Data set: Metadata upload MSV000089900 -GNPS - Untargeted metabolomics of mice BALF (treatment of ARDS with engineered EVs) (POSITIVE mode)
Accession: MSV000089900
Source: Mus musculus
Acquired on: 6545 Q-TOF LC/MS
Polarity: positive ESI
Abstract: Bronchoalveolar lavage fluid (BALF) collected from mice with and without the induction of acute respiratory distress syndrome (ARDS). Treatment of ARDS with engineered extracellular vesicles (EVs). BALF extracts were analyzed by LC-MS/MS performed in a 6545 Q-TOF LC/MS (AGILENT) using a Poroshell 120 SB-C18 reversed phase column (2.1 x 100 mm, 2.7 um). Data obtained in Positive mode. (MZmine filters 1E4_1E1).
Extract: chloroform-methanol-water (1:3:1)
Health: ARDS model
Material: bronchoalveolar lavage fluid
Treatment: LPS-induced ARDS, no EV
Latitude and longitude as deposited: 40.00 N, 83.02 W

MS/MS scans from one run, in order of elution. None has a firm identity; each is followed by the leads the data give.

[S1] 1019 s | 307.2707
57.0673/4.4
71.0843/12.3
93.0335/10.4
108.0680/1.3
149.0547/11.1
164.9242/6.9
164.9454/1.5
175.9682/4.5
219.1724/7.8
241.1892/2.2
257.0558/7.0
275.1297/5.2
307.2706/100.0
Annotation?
The ion is C17H36N2NaO+. Another ion of the same compound would help confirm this.

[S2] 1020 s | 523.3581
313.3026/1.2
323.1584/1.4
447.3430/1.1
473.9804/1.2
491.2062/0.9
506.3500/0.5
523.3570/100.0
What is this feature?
Ion formula probably C28H52NaO7+. Another ion of the same compound would help confirm this.

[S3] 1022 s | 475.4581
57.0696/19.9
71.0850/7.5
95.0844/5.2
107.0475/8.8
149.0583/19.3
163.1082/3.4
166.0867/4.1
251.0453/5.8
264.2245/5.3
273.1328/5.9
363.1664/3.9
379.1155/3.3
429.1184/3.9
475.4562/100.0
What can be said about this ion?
Ion formula probably C29H60N2NaO+. Another ion of the same compound would help confirm this.

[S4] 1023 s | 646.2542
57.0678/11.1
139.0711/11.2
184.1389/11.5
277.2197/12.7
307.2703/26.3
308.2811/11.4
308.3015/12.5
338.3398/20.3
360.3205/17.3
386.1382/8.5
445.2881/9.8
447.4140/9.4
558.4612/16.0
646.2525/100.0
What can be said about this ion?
Formula: undetermined. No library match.

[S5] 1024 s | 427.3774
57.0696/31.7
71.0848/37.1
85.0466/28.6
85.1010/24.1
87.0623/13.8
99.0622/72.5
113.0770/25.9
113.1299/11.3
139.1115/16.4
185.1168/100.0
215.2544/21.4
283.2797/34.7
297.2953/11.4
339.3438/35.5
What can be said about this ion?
Ion C26H51O4+, likely [M+H]+ of C26H50O4; structure open.

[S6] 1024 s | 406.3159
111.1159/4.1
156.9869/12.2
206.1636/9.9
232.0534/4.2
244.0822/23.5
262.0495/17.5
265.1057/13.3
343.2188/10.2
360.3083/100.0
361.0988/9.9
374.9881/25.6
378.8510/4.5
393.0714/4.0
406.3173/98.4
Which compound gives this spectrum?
Losses from the precursor: CH2O2 to 360.3083. Tentative formulas, best first: C21H44NO6+ (33% of fragment height). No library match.

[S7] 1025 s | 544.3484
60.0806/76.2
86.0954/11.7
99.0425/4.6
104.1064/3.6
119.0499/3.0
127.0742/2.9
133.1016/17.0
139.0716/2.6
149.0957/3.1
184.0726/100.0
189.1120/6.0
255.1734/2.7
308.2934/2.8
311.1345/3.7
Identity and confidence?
Formula: undetermined. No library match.

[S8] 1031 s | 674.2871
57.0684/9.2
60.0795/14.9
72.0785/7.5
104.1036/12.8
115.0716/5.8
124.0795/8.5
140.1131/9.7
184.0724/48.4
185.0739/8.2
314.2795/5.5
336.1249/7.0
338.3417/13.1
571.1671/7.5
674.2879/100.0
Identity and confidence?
Formula: undetermined. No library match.

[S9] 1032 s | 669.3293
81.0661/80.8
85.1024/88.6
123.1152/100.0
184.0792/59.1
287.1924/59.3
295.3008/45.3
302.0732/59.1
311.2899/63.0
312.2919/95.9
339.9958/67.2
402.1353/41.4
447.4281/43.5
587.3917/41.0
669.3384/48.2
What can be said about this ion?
Formula: undetermined. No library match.

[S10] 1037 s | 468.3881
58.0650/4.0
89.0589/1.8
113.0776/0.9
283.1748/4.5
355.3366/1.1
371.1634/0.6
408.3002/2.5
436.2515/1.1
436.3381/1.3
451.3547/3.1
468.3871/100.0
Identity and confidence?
The ion is C24H54NO7+. This scan alone may not settle the call. (p = 0.92)

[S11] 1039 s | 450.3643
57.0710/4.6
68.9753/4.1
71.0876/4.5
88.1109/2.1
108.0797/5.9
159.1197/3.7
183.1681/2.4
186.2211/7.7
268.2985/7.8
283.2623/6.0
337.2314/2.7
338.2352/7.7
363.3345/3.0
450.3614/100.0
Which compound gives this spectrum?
Formula: undetermined. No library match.

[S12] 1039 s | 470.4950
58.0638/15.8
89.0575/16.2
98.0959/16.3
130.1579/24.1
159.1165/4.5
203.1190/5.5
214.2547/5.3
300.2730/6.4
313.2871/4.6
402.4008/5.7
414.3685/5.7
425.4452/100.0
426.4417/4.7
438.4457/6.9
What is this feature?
Formula: undetermined. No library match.

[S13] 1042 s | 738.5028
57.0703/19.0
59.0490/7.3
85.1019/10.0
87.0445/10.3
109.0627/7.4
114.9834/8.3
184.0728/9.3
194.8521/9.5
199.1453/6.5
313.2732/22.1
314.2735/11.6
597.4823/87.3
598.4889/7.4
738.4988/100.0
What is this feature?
Losses from the precursor: C2H8NO4P to 597.4823. Ion formula probably C41H73NO8P+.

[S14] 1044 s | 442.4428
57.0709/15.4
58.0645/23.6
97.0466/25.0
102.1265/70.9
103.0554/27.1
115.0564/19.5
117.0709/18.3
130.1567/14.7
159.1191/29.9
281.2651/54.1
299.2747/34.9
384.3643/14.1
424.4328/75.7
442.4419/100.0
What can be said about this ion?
Losses from the precursor: H2O to 424.4328. Formula: undetermined. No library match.

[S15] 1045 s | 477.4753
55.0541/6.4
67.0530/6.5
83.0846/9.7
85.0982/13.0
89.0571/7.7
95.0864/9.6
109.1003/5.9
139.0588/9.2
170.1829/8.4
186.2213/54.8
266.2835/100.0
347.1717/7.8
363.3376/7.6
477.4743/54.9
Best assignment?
Ion C31H61N2O+, likely [M+H]+ of C31H60N2O; structure open. This scan alone may not settle the call. (p = 0.78).
Chance of each structure for C31H60N2O [M+H]+: 0.14 CCCCCC=CCC=CCCCCCCCCNC(=O)NCCCCCCCCCCCC (in silico) | 0.86 none of these

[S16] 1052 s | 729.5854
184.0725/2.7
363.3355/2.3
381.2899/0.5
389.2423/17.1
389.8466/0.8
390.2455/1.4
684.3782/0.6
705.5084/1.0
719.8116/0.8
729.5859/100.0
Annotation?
Tentative formulas, best first: C42H82O7P+ (72% of fragment height). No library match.

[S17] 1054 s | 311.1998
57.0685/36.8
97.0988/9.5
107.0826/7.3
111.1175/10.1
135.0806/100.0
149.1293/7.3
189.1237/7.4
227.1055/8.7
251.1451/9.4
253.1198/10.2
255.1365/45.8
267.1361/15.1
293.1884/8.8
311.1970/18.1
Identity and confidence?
Losses from the precursor: C4H8 to 255.1365. Assigned ions: 255.1365 C17H19O2+, 135.0806 C9H11O+, 57.0685 C4H9+. Ion formula probably C21H27O2+. (p = 0.55)

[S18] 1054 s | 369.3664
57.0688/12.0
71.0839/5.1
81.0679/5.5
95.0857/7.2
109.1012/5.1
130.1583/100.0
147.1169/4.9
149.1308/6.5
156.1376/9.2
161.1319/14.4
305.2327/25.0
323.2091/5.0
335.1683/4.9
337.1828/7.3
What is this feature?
Formula: undetermined. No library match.

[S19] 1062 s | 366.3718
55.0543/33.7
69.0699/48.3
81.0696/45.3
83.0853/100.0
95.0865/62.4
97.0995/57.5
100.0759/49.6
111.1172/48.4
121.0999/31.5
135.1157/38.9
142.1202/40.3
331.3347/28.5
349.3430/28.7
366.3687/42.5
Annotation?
Losses from the precursor: NH3 to 349.3430, H2O + NH3 to 331.3347. Fragments: 95.0865 C7H11+, 83.0853 C6H11+. Likely the lipid FA 24:1 amide (C24H47NO, [M+H]+). (p = 0.74)

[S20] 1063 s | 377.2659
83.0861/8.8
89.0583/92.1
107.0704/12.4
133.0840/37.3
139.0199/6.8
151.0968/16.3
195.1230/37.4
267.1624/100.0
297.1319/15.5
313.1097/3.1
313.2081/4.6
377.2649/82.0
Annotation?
Ion formula probably C21H38NaO4+. Another ion of the same compound would help confirm this. (p = 0.88)

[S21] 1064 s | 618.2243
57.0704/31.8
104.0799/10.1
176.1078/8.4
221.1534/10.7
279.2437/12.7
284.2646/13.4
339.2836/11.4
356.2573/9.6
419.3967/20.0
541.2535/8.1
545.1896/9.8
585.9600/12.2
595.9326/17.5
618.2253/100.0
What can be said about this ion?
Formula: undetermined. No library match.

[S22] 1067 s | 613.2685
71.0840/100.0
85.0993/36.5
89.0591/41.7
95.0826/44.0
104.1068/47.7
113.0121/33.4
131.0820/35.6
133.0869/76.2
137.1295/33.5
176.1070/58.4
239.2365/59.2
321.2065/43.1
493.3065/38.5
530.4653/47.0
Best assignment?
Formula: undetermined. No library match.

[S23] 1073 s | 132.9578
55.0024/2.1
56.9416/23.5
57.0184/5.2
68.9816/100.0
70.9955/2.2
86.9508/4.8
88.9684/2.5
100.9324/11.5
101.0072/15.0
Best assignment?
Likely inorganic or metal-containing ion. (p = 0.80)

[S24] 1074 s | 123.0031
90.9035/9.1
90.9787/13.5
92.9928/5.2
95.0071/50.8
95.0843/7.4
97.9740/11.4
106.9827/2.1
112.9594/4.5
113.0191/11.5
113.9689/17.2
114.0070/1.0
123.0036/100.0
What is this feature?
Likely inorganic or metal-containing ion. This scan alone may not settle the call. (p = 0.62)

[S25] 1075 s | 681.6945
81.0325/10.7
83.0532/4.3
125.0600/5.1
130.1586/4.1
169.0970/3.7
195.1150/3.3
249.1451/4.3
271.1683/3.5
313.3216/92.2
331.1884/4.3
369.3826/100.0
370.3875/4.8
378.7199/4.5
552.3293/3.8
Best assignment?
Tentative formulas, best first: C43H89N2O3+ (79% of fragment height). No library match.

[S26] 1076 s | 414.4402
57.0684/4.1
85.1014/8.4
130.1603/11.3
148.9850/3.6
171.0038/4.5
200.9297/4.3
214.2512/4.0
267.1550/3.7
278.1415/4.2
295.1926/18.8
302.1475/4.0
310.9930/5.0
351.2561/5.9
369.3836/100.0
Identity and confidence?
Losses from the precursor: C2H7N to 369.3836. Formula: undetermined. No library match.

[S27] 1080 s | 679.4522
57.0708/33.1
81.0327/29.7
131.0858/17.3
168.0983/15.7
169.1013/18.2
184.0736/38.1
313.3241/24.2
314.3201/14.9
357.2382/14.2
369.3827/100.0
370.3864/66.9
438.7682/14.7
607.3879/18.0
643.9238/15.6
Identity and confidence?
Formula: undetermined. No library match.

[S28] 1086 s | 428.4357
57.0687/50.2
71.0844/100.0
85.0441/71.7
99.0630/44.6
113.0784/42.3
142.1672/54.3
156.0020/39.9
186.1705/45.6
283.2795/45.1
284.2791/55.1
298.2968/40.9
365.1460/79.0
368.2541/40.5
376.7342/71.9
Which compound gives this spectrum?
Formula: undetermined. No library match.

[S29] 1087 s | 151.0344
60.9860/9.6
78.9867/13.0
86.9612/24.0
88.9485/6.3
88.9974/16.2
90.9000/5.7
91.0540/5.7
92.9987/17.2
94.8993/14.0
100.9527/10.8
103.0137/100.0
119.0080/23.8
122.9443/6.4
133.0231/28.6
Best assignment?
Losses from the precursor: H2O to 133.0231, CH4O to 119.0080. Ion formula probably C3H7N2O5+. This scan alone may not settle the call. (p = 0.78)
